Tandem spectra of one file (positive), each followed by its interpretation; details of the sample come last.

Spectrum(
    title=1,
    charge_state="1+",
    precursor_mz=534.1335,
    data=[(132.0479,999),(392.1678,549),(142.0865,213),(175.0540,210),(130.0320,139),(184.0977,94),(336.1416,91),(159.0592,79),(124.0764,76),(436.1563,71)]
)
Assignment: Low-mass fragments fit 142.0865 C7H12NO2+, 124.0764 C7H10NO+. Retention 15.8 min.

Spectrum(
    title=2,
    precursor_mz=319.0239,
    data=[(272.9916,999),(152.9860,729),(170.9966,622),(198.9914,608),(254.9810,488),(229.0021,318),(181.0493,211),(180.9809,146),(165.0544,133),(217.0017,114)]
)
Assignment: Reads as metal adduct ion. Retention 15.8 min.

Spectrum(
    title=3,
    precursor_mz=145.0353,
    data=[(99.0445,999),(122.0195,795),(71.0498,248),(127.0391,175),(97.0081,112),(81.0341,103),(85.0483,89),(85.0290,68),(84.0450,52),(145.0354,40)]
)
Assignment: No annotation. Retention 15.8 min.

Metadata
Species named by the depositors: Streptomyces
Acquired on: Q Exactive
Extract: methanol
Genotype: wild type
Dataset: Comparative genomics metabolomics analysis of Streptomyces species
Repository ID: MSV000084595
